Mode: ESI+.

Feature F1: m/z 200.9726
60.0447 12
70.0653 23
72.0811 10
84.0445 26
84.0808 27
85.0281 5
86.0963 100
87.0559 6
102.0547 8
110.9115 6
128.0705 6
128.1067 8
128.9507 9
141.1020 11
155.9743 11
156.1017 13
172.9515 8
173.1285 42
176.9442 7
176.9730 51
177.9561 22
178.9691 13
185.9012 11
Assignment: No confident formula. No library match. It comes off at 0.4 min.

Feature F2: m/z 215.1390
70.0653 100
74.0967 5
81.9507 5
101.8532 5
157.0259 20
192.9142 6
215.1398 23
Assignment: Small ions: 70.0653 C4H8N+. Formula candidates: C10H19N2O3+, score 0.24. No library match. It comes off at 1.3 min.

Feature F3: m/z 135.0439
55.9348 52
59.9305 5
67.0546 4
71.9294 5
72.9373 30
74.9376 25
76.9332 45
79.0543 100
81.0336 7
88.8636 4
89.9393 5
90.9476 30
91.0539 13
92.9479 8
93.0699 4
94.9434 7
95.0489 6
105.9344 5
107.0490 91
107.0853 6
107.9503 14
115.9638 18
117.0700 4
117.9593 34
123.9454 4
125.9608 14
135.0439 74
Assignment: Composition C8H7O2+; not identified further. It comes off at 2.4 min.

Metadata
Source: Mus musculus
Acquired on: Q Exactive
This injection: material: ovary; sex: female; extract: methanol-water (1:1); method: C18 reverse phase, positive ESI, Q Exactive
Data set: ABX 3D Mouse Plates 17-21
Keywords: Antibiotics, mouse models
